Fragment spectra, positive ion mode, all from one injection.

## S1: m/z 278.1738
69.0706[11][C5H9+] 83.0494[3] 86.0968[100][C5H12N+ (*N1CCCCC1)] 87.0980[5] 98.0597[3] 112.0756[10][C6H10NO+ (*C(=O)N1CCCCC1)] 117.0691[6][C9H9+ (loss of C7H15NO3)] 120.0003[4] 129.0708[5][C10H9+ (loss of C6H15NO3)] 145.1015[6][C11H13+ (loss of C5H11NO3)] 149.0601[4] 159.0767[3] 168.1383[3] 168.9884[2] 174.0065[4] 176.9605[2] 192.0165[6] 193.0846[2] 203.0440[2] 215.1037[4] 233.1128[3] 278.1735[11][C16H24NO3+ (precursor)]
What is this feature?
Likely O=C(CCCCc1ccc(O)c(O)c1)N1CCCCC1 (C16H23NO3, [M+H]+). Class: Piperidines.
Possible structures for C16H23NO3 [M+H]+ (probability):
- O=C(CCCCc1ccc(O)c(O)c1)N1CCCCC1 76%
- none of these 24%

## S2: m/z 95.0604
51.0239[13][C4H3+ (loss of CH4N2)] 55.0546[2] 62.9821[3] 67.0536[2] 78.0344[100][C5H4N+ (loss of NH3)] 95.0612[20][C5H7N2+ (precursor)]
Which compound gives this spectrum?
Likely 2-Aminopyridine, Nc1ccccn1 (C5H6N2, [M+H]+). Class: Pyridines and derivatives.
Possible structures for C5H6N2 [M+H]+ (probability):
- 2-Aminopyridine, Nc1ccccn1 75%
- 4-aminopyridine, N=c1cc[nH]cc1 14%
- none of these 11%

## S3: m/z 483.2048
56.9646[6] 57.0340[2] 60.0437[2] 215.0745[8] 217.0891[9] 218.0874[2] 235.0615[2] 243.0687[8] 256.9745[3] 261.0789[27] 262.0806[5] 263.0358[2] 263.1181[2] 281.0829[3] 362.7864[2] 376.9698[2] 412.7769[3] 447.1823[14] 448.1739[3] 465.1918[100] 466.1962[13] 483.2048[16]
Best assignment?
Mass differences fit H2O to 465.1918, 2 H2O to 447.1823.

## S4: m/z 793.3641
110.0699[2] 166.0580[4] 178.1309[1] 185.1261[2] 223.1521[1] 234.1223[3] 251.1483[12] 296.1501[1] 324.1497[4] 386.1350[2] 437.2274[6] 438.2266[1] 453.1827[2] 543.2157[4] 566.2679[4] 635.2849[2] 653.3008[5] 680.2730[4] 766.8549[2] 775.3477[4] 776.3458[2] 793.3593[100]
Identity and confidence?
No confident match or formula.

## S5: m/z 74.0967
45.0557[4] 46.0656[100][C2H8N+ (loss of C2H4)] 49.9875[11] 55.9361[5] 56.9353[12] 74.0970[29][C4H12N+ (precursor)]
Annotation?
Ion formula C4H12N+; adduct and structure open. Class: Organonitrogen compounds.

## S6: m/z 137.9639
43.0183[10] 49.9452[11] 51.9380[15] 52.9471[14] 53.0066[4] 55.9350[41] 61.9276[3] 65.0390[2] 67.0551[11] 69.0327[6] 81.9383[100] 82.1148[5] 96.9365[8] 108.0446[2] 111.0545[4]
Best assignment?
Likely inorganic or metal-containing ion.

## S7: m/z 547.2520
44.0502[2][C2H6N+] 86.0962[13][C5H12N+] 110.0723[6] 166.0609[6][C7H8N3O2+] 251.1482[5] 411.1663[3][C21H23N4O5+ (loss of C4H12N2O3)] 425.1629[6][C18H25N4O8+ (loss of C7H10N2)] 434.1700[14][C24H24N3O5+ (loss of CH11N3O3)] 434.6683[4] 467.1942[2][C24H27N4O6+ (loss of CH8N2O2)] 467.7073[6] 468.2069[3][C20H30N5O8+ (loss of C5H5N)] 475.7076[2] 481.7017[4] 482.2091[3] 490.7121[47] 491.2134[26][C23H31N4O8+ (loss of C2H4N2)] 491.7122[5] 532.2427[3] 538.2468[9] 538.7493[3] 547.2523[100][C25H35N6O8+ (precursor)]
What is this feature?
Ion formula probably C25H35N6O8+. The call may need more than this one scan.

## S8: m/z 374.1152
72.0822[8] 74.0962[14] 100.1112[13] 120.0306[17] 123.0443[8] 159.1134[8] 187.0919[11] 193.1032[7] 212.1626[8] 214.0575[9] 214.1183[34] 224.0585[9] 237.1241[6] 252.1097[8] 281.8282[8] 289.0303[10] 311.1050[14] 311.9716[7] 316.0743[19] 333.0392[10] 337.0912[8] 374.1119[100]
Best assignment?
Small ions: 100.1112 C6H14N+, 74.0962 C4H12N+.

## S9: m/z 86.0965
41.0389[53][C3H5+ (loss of C2H7N)] 42.0350[3] 43.0177[13] 43.0539[6][C3H7+ (loss of C2H5N)] 43.9532[11] 44.0130[13] 44.0498[100][C2H6N+ (loss of C3H6)] 45.0334[21] 53.9389[5] 56.0485[11][C3H6N+ (loss of C2H6)] 56.9367[18] 57.9430[33] 58.0641[11][C3H8N+ (loss of C2H4)] 86.0944[9]
Which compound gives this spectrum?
Ion formula probably C5H12N+.

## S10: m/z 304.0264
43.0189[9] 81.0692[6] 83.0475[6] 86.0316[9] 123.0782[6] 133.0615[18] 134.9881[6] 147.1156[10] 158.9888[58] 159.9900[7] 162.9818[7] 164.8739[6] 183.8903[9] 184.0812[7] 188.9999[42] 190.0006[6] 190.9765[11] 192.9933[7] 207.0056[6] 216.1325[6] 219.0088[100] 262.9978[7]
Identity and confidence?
Small ions: 81.0692 C6H9+, 43.0189 C2H3O+.

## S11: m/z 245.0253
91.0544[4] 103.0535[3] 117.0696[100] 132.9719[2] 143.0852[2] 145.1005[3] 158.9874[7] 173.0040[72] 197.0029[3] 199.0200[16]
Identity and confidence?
Mass differences fit CH2O2 to 199.0200. Ranked ion formulas (unconfirmed): C9H11ClN2O2P+ 0.08.

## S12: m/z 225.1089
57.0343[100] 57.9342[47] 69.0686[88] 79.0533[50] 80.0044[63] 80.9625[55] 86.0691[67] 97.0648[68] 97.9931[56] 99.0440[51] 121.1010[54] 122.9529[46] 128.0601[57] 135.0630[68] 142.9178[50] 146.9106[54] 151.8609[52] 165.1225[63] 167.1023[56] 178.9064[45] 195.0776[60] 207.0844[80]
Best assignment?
Small ions: 165.1225 C6H17N2O3+, 69.0686 C5H9+, 57.0343 C3H5O+.

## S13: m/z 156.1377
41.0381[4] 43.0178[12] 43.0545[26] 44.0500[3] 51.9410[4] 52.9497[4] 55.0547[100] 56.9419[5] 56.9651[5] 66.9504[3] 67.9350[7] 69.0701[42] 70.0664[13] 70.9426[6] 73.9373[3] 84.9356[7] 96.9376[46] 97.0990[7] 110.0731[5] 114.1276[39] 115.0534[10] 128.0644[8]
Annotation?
Mass differences fit C2H2O to 114.1276. Small ions: 114.1276 C7H16N+, 69.0701 C5H9+, 55.0547 C4H7+, 43.0545 C3H7+, 43.0178 C2H3O+.

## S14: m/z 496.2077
70.0655[12][C4H8N+] 72.0807[2][C4H10N+] 86.0951[3][C5H12N+] 95.0851[2][C7H11+] 142.9383[2] 174.0867[3][C6H12N3O3+] 260.0828[3] 269.1272[3][C16H17N2O2+] 285.1227[2][C16H17N2O3+] 303.1351[8] 315.1346[7][C17H19N2O4+ (loss of C9H11NO3)] 315.1869[2][C22H23N2+ (loss of C4H7NO7)] 318.1572[4] 355.1315[3][C24H19O3+ (loss of C2H11N3O4)] 357.1452[2] 404.1849[2][C25H26NO4+ (loss of CH4N2O3)] 422.1993[2] 450.1992[9][C25H28N3O5+ (loss of CH2O2)] 468.2101[28][C25H30N3O6+ (loss of CO)] 478.1967[17][C26H28N3O6+ (loss of H2O)] 479.1858[2] 496.2068[100][C26H30N3O7+ (precursor)]
Annotation?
Ion formula probably C26H30N3O7+.

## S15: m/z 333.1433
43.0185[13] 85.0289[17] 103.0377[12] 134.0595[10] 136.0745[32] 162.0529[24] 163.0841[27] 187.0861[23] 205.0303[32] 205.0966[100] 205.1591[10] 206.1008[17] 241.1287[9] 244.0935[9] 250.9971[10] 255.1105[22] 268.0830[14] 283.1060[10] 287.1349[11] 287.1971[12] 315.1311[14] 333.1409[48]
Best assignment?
Mass differences fit H2O to 315.1311, C6H10O4 to 187.0861. Small ions: 103.0377 C4H7O3+, 85.0289 C4H5O2+, 43.0185 C2H3O+.

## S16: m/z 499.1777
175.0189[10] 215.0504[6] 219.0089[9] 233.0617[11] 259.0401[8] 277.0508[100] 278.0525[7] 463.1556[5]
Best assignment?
Unknown.

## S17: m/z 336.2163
55.0546[4] 60.0810[10][C3H10N+] 79.0539[3] 83.0859[7][C6H11+] 85.0287[100][C4H5O2+] 91.0535[4] 100.1119[43][C6H14N+] 105.0698[4][C8H9+] 109.0646[2] 119.0853[4][C9H11+] 121.1014[4] 133.0659[4] 144.1018[2] 147.1166[22][C11H15+ (loss of C8H15NO4)] 157.0498[3] 175.1111[5][C12H15O+ (loss of C7H15NO3)] 277.1443[5][C16H21O4+ (loss of C3H9N)] 291.0343[2] 336.2150[15][C19H30NO4+ (precursor)]
Which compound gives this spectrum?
A weak lead: CAR 12:4, C19H29NO4, [M+H]+.

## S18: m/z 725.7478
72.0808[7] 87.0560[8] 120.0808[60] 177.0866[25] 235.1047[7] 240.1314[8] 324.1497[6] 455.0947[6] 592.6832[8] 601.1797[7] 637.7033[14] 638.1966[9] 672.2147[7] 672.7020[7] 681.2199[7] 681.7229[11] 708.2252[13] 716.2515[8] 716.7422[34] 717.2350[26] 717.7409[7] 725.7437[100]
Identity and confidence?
Small ions: 120.0808 C8H10N+, 87.0560 C3H7N2O+, 72.0808 C4H10N+. Possible markers: 120.0808 (phenylalanine immonium).

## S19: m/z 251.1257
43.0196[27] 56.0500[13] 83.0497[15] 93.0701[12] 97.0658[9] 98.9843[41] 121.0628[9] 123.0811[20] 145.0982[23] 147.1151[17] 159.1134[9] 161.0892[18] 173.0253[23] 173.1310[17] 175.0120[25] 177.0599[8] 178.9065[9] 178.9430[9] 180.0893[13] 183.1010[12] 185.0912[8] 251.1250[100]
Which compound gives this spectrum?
Ion formula probably C14H19O4+. The call may need more than this one scan. Some main peaks are unassigned, so the spectrum may be mixed.

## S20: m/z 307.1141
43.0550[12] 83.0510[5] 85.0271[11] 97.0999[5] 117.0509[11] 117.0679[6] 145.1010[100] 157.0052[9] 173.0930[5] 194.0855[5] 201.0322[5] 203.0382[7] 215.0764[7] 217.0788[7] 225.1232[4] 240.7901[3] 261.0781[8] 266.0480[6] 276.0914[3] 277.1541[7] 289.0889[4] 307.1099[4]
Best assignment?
Small ions: 145.1010 C11H13+, 43.0550 C3H7+.

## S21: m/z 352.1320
72.0808[2] 90.0914[2] 132.0814[4][C9H10N+] 133.0881[14] 134.0963[2] 148.0751[6][C9H10NO+] 162.0908[13][C10H12NO+ (loss of C6H10N2O3S)] 190.1220[7][C12H16NO+ (loss of C4H6N2O3S)] 191.1294[3] 196.0419[4][C9H10NO2S+ (loss of C7H12N2O2)] 206.1157[7][C12H16NO2+ (loss of C4H6N2O2S)] 228.1106[6] 294.0894[100][C13H16N3O3S+ (loss of C3H6O)] 295.0922[6]
What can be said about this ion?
Ion formula probably C16H22N3O4S+.

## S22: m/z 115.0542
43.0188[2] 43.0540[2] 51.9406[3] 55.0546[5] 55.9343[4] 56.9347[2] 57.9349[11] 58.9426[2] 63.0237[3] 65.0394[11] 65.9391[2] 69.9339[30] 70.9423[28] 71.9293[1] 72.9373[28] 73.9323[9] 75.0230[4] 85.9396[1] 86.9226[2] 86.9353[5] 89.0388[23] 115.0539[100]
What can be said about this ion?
Ion formula probably C9H7+. The call may need more than this one scan.

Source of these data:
Sample origin: Homo sapiens
MS platform: 6545 Q-TOF LC/MS
Title: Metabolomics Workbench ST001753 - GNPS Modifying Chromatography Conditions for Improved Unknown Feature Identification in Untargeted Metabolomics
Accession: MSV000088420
